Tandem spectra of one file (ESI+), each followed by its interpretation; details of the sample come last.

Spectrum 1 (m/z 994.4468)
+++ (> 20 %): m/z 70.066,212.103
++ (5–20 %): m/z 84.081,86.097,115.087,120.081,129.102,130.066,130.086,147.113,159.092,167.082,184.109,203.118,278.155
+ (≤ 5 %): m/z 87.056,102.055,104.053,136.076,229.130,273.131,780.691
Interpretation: Small ions: 167.082 C8H11N2O2+, 159.092 C10H11N2+, 147.113 C6H15N2O2+, 130.086 C6H12NO2+, 130.066 C9H8N+, 129.102 C6H13N2O+, 120.081 C8H10N+, 115.087 C5H11N2O+, 86.097 C5H12N+, 84.081 C5H10N+, 70.066 C4H8N+. Commonly read as 159.092 (tryptophan immonium), 86.097 (leucine or isoleucine immonium), 70.066 (proline immonium), though other structures fit. Retention 186 s.

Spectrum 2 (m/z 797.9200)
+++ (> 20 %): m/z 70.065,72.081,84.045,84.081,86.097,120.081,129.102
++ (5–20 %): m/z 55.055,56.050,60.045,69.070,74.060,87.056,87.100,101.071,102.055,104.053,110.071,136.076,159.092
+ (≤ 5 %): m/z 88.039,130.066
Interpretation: Small ions: 159.092 C10H11N2+, 136.076 C8H10NO+, 129.102 C6H13N2O+, 120.081 C8H10N+, 110.071 C5H8N3+, 102.055 C4H8NO2+, 101.071 C4H9N2O+, 87.056 C3H7N2O+, 86.097 C5H12N+, 84.081 C5H10N+, 84.045 C4H6NO+, 74.060 C3H8NO+, 72.081 C4H10N+, 70.065 C4H8N+, 69.070 C5H9+, 60.045 C2H6NO+, 56.050 C3H6N+, 55.055 C4H7+. Commonly read as 136.076 (tyrosine immonium), 120.081 (phenylalanine immonium), 110.071 (histidine immonium), though other structures fit. Retention 258 s.

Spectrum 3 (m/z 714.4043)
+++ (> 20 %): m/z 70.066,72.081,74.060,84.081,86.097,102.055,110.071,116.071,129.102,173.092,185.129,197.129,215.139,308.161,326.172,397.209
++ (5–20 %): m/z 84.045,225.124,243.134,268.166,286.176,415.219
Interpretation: Best ion formula, uncertain: C32H56N7O11+. Another ion of the same compound would help confirm this. Estimated probability 0.55. Retention 176 s.
Annotated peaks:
  70.066 C4H8N+
  72.081 C4H10N+
  74.060 C3H8NO+
  84.045 C4H6NO+
  84.081 C5H10N+
  86.097 C5H12N+
  102.055 C4H8NO2+
  110.071 C5H8N3+
  116.071 C5H10NO2+
  129.102 C6H13N2O+
  173.092 C7H13N2O3+
  185.129 C9H17N2O2+
  197.129 C10H17N2O2+
  215.139 C10H19N2O3+
  225.124 C11H17N2O3+
  243.134 C11H19N2O4+
  268.166 C13H22N3O3+
  286.176 C13H24N3O4+
  308.161 C15H22N3O4+

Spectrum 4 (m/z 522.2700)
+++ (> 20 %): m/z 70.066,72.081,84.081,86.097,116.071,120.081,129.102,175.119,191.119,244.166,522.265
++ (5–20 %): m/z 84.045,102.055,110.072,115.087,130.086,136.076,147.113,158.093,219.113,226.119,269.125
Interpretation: Small ions: 158.093 C6H12N3O2+, 147.113 C6H15N2O2+, 130.086 C6H12NO2+, 129.102 C6H13N2O+, 120.081 C8H10N+, 116.071 C5H10NO2+, 115.087 C5H11N2O+, 110.072 C5H8N3+, 102.055 C4H8NO2+, 86.097 C5H12N+, 84.081 C5H10N+, 84.045 C4H6NO+, 72.081 C4H10N+, 70.066 C4H8N+. Commonly read as 120.081 (phenylalanine immonium), 86.097 (leucine or isoleucine immonium), 84.081 (lysine or pipecolate immonium), though other structures fit. Retention 48 s.

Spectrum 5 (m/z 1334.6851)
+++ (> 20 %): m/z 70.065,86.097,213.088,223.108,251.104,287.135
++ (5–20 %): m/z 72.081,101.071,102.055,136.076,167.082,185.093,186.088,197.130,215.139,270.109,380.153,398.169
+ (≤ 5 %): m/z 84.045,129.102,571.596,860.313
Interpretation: Small ions: 167.082 C8H11N2O2+, 136.076 C8H10NO+, 102.055 C4H8NO2+, 101.071 C4H9N2O+, 86.097 C5H12N+, 72.081 C4H10N+, 70.065 C4H8N+. Commonly read as 136.076 (tyrosine immonium), 86.097 (leucine or isoleucine immonium), 70.065 (proline immonium), though other structures fit. Retention 225 s.

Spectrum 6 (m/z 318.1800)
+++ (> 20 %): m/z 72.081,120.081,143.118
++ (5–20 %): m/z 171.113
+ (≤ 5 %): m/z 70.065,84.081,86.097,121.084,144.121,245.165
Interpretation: Candidate ion formulas, none certain: C17H24N3O3+ (96% of fragment height). Small ions: 171.113 C8H15N2O2+, 143.118 C7H15N2O+, 120.081 C8H10N+, 72.081 C4H10N+. Commonly read as 120.081 (phenylalanine immonium), though other structures fit. Retention 191 s.

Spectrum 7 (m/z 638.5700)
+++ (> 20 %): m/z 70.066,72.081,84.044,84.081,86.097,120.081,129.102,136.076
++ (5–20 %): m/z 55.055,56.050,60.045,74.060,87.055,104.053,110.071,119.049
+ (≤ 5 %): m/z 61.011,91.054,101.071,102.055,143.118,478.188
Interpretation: Candidate ion formulas, none certain: C39H76NO5+ (76% of fragment height). Small ions: 136.076 C8H10NO+, 129.102 C6H13N2O+, 120.081 C8H10N+, 110.071 C5H8N3+, 87.055 C3H7N2O+, 86.097 C5H12N+, 84.081 C5H10N+, 84.044 C4H6NO+, 74.060 C3H8NO+, 72.081 C4H10N+, 70.066 C4H8N+, 60.045 C2H6NO+, 56.050 C3H6N+, 55.055 C4H7+. Commonly read as 136.076 (tyrosine immonium), 120.081 (phenylalanine immonium), 110.071 (histidine immonium), though other structures fit. Retention 290 s.

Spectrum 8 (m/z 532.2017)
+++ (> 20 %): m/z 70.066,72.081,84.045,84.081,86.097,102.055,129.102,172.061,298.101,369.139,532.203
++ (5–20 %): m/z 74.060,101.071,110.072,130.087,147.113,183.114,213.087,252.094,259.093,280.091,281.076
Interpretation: C22H31N5NaO9+; most likely C22H31N5O9 as [M+Na]+. No structure assigned. Another ion of the same compound would help confirm this. Estimated probability 0.86. Retention 71 s.
Annotated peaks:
  70.066 C4H8N+
  72.081 C4H10N+
  74.060 C3H8NO+
  84.045 C4H6NO+
  84.081 C5H10N+
  86.097 C5H12N+
  101.071 C4H9N2O+
  102.055 C4H8NO2+
  110.072 C5H8N3+
  129.102 C6H13N2O+
  130.087 C6H12NO2+
  147.113 C6H15N2O2+
  172.061 C7H10NO4+
  213.087 C9H13N2O4+
  252.094 C6H14N5O6+
  259.093 C10H15N2O6+
  280.091 C10H15N3NaO5+
  369.139 C13H22N4NaO7+
  532.203 C22H31N5NaO9+ precursor

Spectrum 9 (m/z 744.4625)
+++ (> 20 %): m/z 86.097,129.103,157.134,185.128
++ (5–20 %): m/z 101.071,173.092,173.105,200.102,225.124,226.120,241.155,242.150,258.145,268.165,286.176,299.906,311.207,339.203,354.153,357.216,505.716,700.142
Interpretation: Small ions: 173.092 C7H13N2O3+, 157.134 C8H17N2O+, 129.103 C6H13N2O+, 101.071 C4H9N2O+, 86.097 C5H12N+. Commonly read as 86.097 (leucine or isoleucine immonium), though other structures fit. Retention 113 s.

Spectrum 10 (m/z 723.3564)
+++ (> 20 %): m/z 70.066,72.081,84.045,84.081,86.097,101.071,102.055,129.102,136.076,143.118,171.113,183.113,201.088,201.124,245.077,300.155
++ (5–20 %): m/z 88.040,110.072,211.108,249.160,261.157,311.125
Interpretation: Candidate ion formulas, none certain: C33H51N6O12+ (100% of fragment height). Small ions: 171.113 C8H15N2O2+, 143.118 C7H15N2O+, 136.076 C8H10NO+, 129.102 C6H13N2O+, 110.072 C5H8N3+, 102.055 C4H8NO2+, 101.071 C4H9N2O+, 88.040 C3H6NO2+, 86.097 C5H12N+, 84.081 C5H10N+, 84.045 C4H6NO+, 72.081 C4H10N+, 70.066 C4H8N+. Commonly read as 136.076 (tyrosine immonium), 86.097 (leucine or isoleucine immonium), 84.081 (lysine or pipecolate immonium), though other structures fit. Retention 156 s.

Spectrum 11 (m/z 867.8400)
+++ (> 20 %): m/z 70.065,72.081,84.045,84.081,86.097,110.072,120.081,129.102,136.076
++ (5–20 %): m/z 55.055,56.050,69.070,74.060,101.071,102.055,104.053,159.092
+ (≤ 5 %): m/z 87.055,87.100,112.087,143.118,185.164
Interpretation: Small ions: 159.092 C10H11N2+, 136.076 C8H10NO+, 129.102 C6H13N2O+, 120.081 C8H10N+, 110.072 C5H8N3+, 102.055 C4H8NO2+, 101.071 C4H9N2O+, 86.097 C5H12N+, 84.081 C5H10N+, 84.045 C4H6NO+, 74.060 C3H8NO+, 72.081 C4H10N+, 70.065 C4H8N+, 69.070 C5H9+, 56.050 C3H6N+, 55.055 C4H7+. Commonly read as 136.076 (tyrosine immonium), 120.081 (phenylalanine immonium), 110.072 (histidine immonium), though other structures fit. Retention 297 s.

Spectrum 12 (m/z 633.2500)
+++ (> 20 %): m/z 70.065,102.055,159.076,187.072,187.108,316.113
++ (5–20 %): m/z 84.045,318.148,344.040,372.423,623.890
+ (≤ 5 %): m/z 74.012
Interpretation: Candidate ion formulas, none certain: C27H41N2O15+ (88% of fragment height). Small ions: 159.076 C6H11N2O3+, 102.055 C4H8NO2+, 84.045 C4H6NO+, 70.065 C4H8N+. Commonly read as 70.065 (proline immonium), though other structures fit. Retention 106 s.

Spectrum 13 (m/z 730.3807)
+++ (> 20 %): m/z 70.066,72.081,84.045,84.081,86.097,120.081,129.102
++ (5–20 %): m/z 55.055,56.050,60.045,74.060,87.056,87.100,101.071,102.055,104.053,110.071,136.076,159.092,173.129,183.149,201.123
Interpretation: Small ions: 173.129 C8H17N2O2+, 159.092 C10H11N2+, 136.076 C8H10NO+, 129.102 C6H13N2O+, 120.081 C8H10N+, 110.071 C5H8N3+, 102.055 C4H8NO2+, 101.071 C4H9N2O+, 87.056 C3H7N2O+, 86.097 C5H12N+, 84.081 C5H10N+, 84.045 C4H6NO+, 74.060 C3H8NO+, 72.081 C4H10N+, 70.066 C4H8N+, 60.045 C2H6NO+, 56.050 C3H6N+, 55.055 C4H7+. Commonly read as 136.076 (tyrosine immonium), 120.081 (phenylalanine immonium), 110.071 (histidine immonium), though other structures fit. Retention 250 s.

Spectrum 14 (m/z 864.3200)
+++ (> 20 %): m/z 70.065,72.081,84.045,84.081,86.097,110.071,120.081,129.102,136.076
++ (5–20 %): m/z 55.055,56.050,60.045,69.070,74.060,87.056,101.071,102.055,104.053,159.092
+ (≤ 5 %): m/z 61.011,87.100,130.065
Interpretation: Small ions: 159.092 C10H11N2+, 136.076 C8H10NO+, 129.102 C6H13N2O+, 120.081 C8H10N+, 110.071 C5H8N3+, 102.055 C4H8NO2+, 101.071 C4H9N2O+, 87.056 C3H7N2O+, 86.097 C5H12N+, 84.081 C5H10N+, 84.045 C4H6NO+, 74.060 C3H8NO+, 72.081 C4H10N+, 70.065 C4H8N+, 69.070 C5H9+, 60.045 C2H6NO+, 56.050 C3H6N+, 55.055 C4H7+. Commonly read as 136.076 (tyrosine immonium), 120.081 (phenylalanine immonium), 110.071 (histidine immonium), though other structures fit. Retention 283 s.

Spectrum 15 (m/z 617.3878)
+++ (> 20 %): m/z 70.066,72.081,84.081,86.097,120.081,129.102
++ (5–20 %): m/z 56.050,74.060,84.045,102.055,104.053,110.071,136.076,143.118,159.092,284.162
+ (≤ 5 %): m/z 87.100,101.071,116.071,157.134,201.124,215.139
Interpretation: Candidate ion formulas, none certain: C28H53N6O9+ (94% of fragment height). Small ions: 159.092 C10H11N2+, 143.118 C7H15N2O+, 136.076 C8H10NO+, 129.102 C6H13N2O+, 120.081 C8H10N+, 110.071 C5H8N3+, 102.055 C4H8NO2+, 86.097 C5H12N+, 84.081 C5H10N+, 84.045 C4H6NO+, 74.060 C3H8NO+, 72.081 C4H10N+, 70.066 C4H8N+, 56.050 C3H6N+. Commonly read as 120.081 (phenylalanine immonium), 110.071 (histidine immonium), 86.097 (leucine or isoleucine immonium), though other structures fit. Retention 211 s.

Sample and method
Species: Mus musculus
Instrument: Q Exactive
Material: colon
Extract: methanol-water (1:1)
Method: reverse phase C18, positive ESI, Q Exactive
Title: ABX 3D Mouse Plates 1-16
